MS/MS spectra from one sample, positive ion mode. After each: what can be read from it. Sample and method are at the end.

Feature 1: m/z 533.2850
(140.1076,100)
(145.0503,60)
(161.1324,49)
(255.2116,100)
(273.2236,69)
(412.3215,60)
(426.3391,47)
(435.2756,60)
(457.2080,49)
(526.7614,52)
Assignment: By mass alone: 161.1324 C12H17+, 140.1076 C8H14NO+. No formula scored well. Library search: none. Elutes at 261 s.

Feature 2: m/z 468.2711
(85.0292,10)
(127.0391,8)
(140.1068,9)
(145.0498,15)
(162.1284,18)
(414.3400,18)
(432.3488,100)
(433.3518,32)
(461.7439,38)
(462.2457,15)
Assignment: By mass alone: 162.1284 C11H16N+, 85.0292 C4H5O2+. No formula scored well. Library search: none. Elutes at 249 s.

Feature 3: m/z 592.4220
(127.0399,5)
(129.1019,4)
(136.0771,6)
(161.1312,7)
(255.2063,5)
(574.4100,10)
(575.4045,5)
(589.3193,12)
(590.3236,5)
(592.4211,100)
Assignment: Best ion formula, uncertain: C34H58NO7+. Elutes at 285 s.

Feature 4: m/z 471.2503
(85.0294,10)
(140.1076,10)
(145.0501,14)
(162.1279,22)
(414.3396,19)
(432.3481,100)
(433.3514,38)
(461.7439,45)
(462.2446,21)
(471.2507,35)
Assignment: By mass alone: 162.1279 C11H16N+, 140.1076 C8H14NO+, 85.0294 C4H5O2+. No formula scored well. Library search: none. Elutes at 250 s.

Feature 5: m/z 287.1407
(167.0626,20)
(185.0710,50) C11H9N2O+
(211.0878,42) C13H11N2O+
(223.0873,81) C14H11N2O+
(224.0921,19)
(225.1024,26) C14H13N2O+
(249.1026,26)
(267.1150,100)
(268.1163,19)
(269.1301,54) C16H17N2O2+
Assignment: Ion C16H19N2O3+, likely [M+H]+ of C16H18N2O3; structure open. (p = 0.92). Elutes at 221 s.

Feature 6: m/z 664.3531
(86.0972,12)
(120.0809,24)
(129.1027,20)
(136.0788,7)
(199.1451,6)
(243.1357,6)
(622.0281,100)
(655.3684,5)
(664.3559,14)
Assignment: By mass alone: 129.1027 C6H13N2O+, 120.0809 C8H10N+, 86.0972 C5H12N+. No formula scored well. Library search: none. Elutes at 279 s.

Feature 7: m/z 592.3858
(140.1069,77) C8H14NO+
(161.1331,32) C12H17+
(255.2123,100) C19H27+
(256.2162,28)
(435.2772,62) C25H39O6+
(574.3738,81) C33H52NO7+
(575.3786,34)
(576.3906,24)
(589.3954,29)
(590.4031,56)
Assignment: Ion C33H54NO8+, likely [M+H]+ of C33H53NO8; structure open. Class: Steroids and steroid derivatives. (p = 0.88). Elutes at 261 s.

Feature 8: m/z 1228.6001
(303.0509,3)
(754.4403,6) C39H64NO13+
(755.4448,3)
(1210.5898,100) C56H92NO27+
(1211.5931,60) C56H93NO27+•
(1212.5970,23)
(1213.6000,7)
Assignment: Ion C56H94NO28+, likely [M+H]+ of C56H93NO28; structure open. Class: Steroids and steroid derivatives. (p = 0.75). Elutes at 227 s.

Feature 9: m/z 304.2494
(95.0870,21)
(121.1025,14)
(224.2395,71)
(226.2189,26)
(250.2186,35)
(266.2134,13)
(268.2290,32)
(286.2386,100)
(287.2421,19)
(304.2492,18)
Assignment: Losses from the precursor: H2O to 286.2386, 2 H2O to 268.2290, 3 H2O to 250.2186. No formula scored well. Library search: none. Elutes at 229 s.

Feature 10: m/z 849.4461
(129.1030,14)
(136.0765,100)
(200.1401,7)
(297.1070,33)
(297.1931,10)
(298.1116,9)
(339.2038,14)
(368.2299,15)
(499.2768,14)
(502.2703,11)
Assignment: By mass alone: 136.0765 C8H10NO+, 129.1030 C6H13N2O+. No formula scored well. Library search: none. Elutes at 292 s.

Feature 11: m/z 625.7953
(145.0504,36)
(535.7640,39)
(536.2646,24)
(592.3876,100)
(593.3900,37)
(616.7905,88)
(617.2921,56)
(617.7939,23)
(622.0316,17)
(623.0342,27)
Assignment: No formula scored well. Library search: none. Elutes at 216 s.

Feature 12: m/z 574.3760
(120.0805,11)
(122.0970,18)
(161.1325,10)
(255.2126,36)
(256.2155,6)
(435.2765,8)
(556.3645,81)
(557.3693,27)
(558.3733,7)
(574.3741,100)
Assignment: By mass alone: 161.1325 C12H17+, 122.0970 C8H12N+, 120.0805 C8H10N+. No formula scored well. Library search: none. Elutes at 252 s.

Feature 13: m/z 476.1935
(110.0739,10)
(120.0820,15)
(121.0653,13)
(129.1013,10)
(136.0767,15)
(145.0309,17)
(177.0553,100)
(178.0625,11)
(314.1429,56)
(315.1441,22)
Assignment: By mass alone: 136.0767 C8H10NO+, 121.0653 C8H9O+, 120.0820 C8H10N+. No formula scored well. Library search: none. Elutes at 233 s.

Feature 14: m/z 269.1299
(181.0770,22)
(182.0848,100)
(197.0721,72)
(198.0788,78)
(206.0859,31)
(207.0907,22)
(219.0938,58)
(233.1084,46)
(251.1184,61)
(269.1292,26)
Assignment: Losses from the precursor: 2 H2O to 233.1084. Tentative formulas, best first: C16H17N2O2+ (45% of fragment height). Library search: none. Elutes at 215 s.

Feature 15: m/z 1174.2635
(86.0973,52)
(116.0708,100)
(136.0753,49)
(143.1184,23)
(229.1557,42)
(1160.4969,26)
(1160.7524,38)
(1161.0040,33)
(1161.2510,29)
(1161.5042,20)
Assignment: By mass alone: 143.1184 C7H15N2O+, 116.0708 C5H10NO2+, 86.0973 C5H12N+. No formula scored well. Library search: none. Elutes at 305 s.

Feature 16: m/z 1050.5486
(140.1073,22) C8H14NO+
(145.0508,9) C6H9O4+
(273.2213,11) C19H29O+
(1030.5203,15)
(1031.5260,9)
(1032.5378,100) C50H82NO21+
(1033.5411,67)
(1034.5422,18)
(1048.5317,25)
(1050.5348,9)
Assignment: Best ion formula, uncertain: C50H84NO22+. This ion alone may not settle the call. (p = 0.90). Elutes at 266 s.

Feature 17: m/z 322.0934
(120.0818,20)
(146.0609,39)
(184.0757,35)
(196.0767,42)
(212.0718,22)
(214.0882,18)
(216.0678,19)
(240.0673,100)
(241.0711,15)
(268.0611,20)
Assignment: Losses from the precursor: 3 H2O to 268.0611, C6H8O6 to 146.0609. By mass alone: 120.0818 C8H10N+. No formula scored well. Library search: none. Elutes at 230 s.

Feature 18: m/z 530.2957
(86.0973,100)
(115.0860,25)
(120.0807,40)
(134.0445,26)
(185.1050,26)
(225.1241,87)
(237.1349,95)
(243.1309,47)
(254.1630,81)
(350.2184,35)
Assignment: By mass alone: 120.0807 C8H10N+, 86.0973 C5H12N+. No formula scored well. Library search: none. Elutes at 293 s.

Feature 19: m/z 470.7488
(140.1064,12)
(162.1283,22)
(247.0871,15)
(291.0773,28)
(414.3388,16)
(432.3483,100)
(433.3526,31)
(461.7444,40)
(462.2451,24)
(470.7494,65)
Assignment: By mass alone: 162.1283 C11H16N+. No formula scored well. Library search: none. Elutes at 251 s.

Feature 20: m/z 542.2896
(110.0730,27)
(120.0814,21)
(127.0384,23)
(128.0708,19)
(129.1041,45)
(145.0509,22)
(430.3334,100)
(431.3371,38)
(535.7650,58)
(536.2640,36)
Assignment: By mass alone: 120.0814 C8H10N+. No formula scored well. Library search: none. Elutes at 232 s.

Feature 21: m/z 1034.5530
(145.0496,2) C6H9O4+
(163.0618,3)
(255.2116,4) C19H27+
(273.2234,5) C19H29O+
(398.3394,2)
(416.3506,7)
(417.3471,2)
(578.4061,2) C33H56NO7+
(1032.5341,4)
(1034.5533,100) C50H84NO21+ (precursor)
Assignment: Likely Tomatine, CC1CCC2(NC1)OC1CC3C4CCC5CC(OC6OC(CO)C(OC7OC(CO)C(O)C(OC8OCC(O)C(O)C8O)C7OC7OC(CO)C(O)C(O)C7O)C(O)C6O)CCC5(C)C4CCC3(C)C1C2C or a close isomer (C50H83NO21, [M+H]+). Class: Steroids and steroid derivatives. (p = 0.82). Elutes at 276 s.
Candidates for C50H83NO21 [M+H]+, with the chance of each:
  Tomatine, CC1CCC2(NC1)OC1CC3C4CCC5CC(OC6OC(CO)C(OC7OC(CO)C(O)C(OC8OCC(O)C(O)C8O)C7OC7OC(CO)C(O)C(O)C7O)C(O)C6O)CCC5(C)C4CCC3(C)C1C2C (0.82)
  CC1CCC2(NC1)OC1CC3C4CCC5CC(OC6OC(CO)C(OC7OC(CO)C(OC8OCC(O)C(O)C8O)C(O)C7OC7OC(CO)C(O)C(O)C7O)C(O)C6O)CCC5(C)C4CCC3(C)C1C2C (0.04)
  none of these (0.14)

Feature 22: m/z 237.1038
(143.0714,4)
(167.0737,4)
(194.0853,6) C13H10N2+•
(209.1080,8) C14H13N2+
(219.0950,9)
(221.0723,3) C14H9N2O+
(222.0789,49) C14H10N2O+•
(223.0801,6)
(235.0861,2)
(237.1033,100) C15H13N2O+ (precursor)
Assignment: [M+H]+ of C15H12N2O; best candidate, uncertain: 7,12-dihydro-6H-indolo[2,3-a]quinolizin-4-one, O=c1cccc2n1CCc1c-2[nH]c2ccccc12. (p = 0.54). Elutes at 235 s.
Candidates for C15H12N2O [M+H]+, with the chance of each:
  7,12-dihydro-6H-indolo[2,3-a]quinolizin-4-one, O=c1cccc2n1CCc1c-2[nH]c2ccccc12 (0.54)
  CN1c2cccc3c2N2c4c(cccc4O3)CC12 (0.03)
  none of these (0.43)

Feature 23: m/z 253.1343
(181.0769,6) C12H9N2+
(197.0711,15) C12H9N2O+
(198.0791,18) C12H10N2O+•
(206.0846,100) C14H10N2+•
(207.0894,16)
(219.0899,16)
(220.1003,13) C15H12N2+•
(233.1057,11)
(235.1238,49) C16H15N2+
(236.1269,9)
Assignment: Ion C16H17N2O+, likely [M+H]+ of C16H16N2O; structure open. (p = 0.79). Elutes at 259 s.

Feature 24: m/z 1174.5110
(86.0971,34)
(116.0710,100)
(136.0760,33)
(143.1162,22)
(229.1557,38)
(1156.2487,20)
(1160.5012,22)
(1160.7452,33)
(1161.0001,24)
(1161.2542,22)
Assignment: By mass alone: 116.0710 C5H10NO2+, 86.0971 C5H12N+. No formula scored well. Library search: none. Elutes at 303 s.

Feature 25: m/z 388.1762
(155.0859,5) C12H11+
(182.0716,5)
(183.0824,10)
(199.0392,3)
(199.0745,5)
(226.0641,6)
(227.0710,38) C14H11O3+
(228.0728,5)
(257.0815,100) C15H13O4+
(258.0852,17)
Assignment: Ion C21H26NO6+, likely [M+NH4]+ of C21H22O6; structure open. (p = 0.85). Elutes at 280 s.

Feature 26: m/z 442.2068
(84.0814,8) C5H10N+
(110.0724,11)
(120.0820,10) C8H10N+
(129.1006,9)
(136.0745,8) C6H11NNaO+
(147.0430,13) C7H8NaO2+
(280.1569,18)
(284.1305,9) C17H18NO3+
(345.1541,19) C14H26NaO8+
(442.2067,100)
Assignment: Ion C19H33NNaO9+, likely [M+Na]+ of C19H33NO9; structure open. This ion alone may not settle the call. (p = 0.75). Elutes at 222 s.

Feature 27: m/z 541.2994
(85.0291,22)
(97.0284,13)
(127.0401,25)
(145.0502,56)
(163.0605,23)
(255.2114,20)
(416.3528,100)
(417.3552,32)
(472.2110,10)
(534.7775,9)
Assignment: By mass alone: 145.0502 C6H9O4+, 127.0401 C6H7O3+, 85.0291 C4H5O2+. No formula scored well. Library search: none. Elutes at 270 s.

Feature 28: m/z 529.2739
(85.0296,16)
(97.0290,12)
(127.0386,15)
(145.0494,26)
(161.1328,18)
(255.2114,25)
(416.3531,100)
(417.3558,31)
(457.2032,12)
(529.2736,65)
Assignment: By mass alone: 161.1328 C12H17+, 97.0290 C5H5O2+. No formula scored well. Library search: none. Elutes at 276 s.

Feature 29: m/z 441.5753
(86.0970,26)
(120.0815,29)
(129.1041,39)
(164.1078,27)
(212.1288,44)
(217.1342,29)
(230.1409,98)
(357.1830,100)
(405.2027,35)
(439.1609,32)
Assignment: By mass alone: 164.1078 C10H14NO+, 120.0815 C8H10N+, 86.0970 C5H12N+. No formula scored well. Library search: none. Elutes at 208 s.

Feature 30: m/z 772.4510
(592.3875,8) C33H54NO8+
(593.3919,3)
(754.4406,100) C39H64NO13+
(755.4444,45)
(756.4465,11)
(772.4531,3) C39H66NO14+ (precursor)
Assignment: Ion C39H66NO14+, likely [M+H]+ of C39H65NO14; structure open. (p = 0.77). Elutes at 216 s.

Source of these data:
Source given for the study: food metagenome
Acquired on: maXis
Run details: method: C18 reverse phase UHPLC, ESI positive, Bruker maXis impact HD; setting: solid material, frozen; food category: food_source_plant; material: Tomato_catsup; extract: ethanol-water (19:1)
Study: GFOP - Food - Beverage - Data set 1
Keywords: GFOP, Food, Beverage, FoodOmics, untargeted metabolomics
